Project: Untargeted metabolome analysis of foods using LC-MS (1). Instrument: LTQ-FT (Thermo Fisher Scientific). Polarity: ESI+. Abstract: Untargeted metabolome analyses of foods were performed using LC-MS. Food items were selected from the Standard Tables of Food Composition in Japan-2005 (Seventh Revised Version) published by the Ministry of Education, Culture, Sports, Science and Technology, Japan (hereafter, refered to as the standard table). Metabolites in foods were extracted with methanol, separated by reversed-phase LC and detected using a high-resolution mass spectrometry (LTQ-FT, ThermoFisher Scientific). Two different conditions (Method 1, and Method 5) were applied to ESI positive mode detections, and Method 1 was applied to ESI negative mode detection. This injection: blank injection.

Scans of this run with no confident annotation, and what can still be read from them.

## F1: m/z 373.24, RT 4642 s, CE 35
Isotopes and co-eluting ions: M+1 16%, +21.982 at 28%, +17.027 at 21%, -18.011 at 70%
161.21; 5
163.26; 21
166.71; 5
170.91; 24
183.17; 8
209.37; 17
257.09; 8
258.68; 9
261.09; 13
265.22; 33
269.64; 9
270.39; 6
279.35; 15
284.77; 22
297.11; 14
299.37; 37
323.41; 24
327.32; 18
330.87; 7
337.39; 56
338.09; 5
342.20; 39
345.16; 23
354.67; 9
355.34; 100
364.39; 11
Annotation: Tentative composition C23H33O4+. This spectrum alone may not be enough to confirm it.

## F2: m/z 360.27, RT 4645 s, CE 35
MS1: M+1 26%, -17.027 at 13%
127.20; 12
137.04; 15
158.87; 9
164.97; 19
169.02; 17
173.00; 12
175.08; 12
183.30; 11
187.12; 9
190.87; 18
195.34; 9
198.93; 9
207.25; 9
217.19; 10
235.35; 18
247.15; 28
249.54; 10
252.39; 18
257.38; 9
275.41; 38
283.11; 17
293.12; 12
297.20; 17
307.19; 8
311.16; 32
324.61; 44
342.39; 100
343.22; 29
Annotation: Tentative composition C19H38NO5+. This spectrum alone may not be enough to confirm it.

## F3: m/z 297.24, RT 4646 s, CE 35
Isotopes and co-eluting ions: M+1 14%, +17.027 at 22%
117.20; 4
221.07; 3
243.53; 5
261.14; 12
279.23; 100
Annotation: Tentative composition C18H33O3+. This spectrum alone may not be enough to confirm it. Estimated probability 0.71.

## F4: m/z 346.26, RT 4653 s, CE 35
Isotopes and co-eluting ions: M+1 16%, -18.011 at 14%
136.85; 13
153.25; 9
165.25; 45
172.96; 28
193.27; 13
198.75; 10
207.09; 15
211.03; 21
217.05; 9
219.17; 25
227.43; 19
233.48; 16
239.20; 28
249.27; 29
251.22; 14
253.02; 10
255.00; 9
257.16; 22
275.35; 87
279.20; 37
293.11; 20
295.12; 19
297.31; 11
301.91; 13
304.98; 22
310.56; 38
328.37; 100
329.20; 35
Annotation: Tentative composition C18H36NO5+. This spectrum alone may not be enough to confirm it.

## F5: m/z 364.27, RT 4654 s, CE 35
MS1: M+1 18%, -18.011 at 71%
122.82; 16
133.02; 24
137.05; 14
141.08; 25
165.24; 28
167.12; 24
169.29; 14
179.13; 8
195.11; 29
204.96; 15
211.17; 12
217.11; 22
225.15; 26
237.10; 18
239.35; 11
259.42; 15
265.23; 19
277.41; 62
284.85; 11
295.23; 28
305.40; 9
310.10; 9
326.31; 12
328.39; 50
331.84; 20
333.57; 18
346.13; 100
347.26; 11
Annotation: Tentative composition C18H38NO6+. This spectrum alone may not be enough to confirm it.

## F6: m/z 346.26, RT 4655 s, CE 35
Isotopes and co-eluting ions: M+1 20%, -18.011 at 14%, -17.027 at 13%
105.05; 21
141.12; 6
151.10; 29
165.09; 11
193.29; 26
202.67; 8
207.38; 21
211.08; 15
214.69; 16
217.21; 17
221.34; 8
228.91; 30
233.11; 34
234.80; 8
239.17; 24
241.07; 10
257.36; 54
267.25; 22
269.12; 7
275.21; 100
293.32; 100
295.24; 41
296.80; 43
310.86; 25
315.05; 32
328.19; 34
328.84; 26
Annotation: Tentative composition C18H36NO5+. This spectrum alone may not be enough to confirm it.

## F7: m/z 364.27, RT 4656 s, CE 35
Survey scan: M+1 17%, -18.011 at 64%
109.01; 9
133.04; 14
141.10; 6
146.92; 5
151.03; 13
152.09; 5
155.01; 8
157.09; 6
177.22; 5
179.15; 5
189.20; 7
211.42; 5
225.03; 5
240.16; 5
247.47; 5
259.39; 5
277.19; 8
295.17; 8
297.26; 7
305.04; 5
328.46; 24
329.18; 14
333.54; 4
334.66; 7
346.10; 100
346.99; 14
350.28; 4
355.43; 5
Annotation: Tentative composition C18H38NO6+. This spectrum alone may not be enough to confirm it.

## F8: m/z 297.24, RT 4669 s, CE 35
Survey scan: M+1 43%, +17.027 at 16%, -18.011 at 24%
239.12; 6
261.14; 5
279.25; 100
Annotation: Tentative composition C18H33O3+. This ion alone may not settle the call.

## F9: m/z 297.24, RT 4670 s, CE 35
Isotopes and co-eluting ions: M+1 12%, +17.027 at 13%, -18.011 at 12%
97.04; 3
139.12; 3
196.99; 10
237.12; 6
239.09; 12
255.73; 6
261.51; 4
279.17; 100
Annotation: Tentative composition C18H33O3+. This ion alone may not settle the call.

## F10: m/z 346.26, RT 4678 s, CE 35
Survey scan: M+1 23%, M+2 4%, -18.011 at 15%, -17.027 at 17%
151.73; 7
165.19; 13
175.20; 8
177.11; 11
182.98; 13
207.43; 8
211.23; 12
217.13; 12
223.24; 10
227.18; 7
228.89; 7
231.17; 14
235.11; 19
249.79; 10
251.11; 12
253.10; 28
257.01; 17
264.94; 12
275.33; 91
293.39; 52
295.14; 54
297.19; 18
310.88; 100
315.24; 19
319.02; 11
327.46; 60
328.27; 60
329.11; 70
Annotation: Tentative composition C18H36NO5+. This spectrum alone may not be enough to confirm it.

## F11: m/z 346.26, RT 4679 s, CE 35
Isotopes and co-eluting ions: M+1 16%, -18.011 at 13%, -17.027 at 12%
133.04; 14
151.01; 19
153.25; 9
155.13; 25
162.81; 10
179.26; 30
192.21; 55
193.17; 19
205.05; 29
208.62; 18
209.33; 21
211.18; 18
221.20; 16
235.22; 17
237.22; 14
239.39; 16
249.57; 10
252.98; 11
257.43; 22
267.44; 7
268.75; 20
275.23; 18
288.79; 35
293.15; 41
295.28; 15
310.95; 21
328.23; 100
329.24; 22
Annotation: Tentative composition C18H36NO5+. This spectrum alone may not be enough to confirm it.

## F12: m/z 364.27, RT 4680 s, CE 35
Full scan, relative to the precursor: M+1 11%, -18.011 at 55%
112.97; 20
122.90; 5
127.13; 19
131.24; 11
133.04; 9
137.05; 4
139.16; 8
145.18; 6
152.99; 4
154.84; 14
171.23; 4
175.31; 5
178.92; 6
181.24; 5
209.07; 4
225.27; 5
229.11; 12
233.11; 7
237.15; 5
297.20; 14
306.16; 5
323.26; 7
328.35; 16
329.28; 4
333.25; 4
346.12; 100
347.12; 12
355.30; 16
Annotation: Tentative composition C18H38NO6+. This spectrum alone may not be enough to confirm it.

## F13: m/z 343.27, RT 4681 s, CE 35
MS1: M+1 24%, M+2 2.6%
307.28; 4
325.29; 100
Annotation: Tentative composition C20H39O2S+. This spectrum alone may not be enough to confirm it.

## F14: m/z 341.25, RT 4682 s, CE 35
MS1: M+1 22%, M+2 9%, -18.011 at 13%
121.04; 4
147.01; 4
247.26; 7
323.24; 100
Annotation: Tentative composition C23H33O2+. This spectrum alone may not be enough to confirm it. Estimated probability 0.77.

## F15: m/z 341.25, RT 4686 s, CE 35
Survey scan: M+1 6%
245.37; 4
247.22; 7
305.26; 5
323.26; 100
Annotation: Tentative composition C23H33O2+. This spectrum alone may not be enough to confirm it.

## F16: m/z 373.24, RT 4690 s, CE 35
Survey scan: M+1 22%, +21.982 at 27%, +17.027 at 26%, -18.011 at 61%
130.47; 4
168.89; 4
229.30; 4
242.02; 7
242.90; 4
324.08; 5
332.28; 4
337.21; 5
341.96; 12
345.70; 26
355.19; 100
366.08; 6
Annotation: Tentative composition C23H33O4+. This spectrum alone may not be enough to confirm it.

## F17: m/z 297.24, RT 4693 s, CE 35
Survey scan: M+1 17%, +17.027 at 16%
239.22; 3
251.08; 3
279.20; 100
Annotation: Tentative composition C18H33O3+. This spectrum alone may not be enough to confirm it.

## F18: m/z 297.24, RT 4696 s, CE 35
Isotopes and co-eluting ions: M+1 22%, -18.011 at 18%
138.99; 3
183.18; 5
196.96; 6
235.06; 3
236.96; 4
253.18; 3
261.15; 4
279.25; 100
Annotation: Tentative composition C18H33O3+. This spectrum alone may not be enough to confirm it.

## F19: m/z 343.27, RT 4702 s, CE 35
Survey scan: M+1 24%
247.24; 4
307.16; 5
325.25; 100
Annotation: Tentative composition C20H39O2S+. This spectrum alone may not be enough to confirm it.
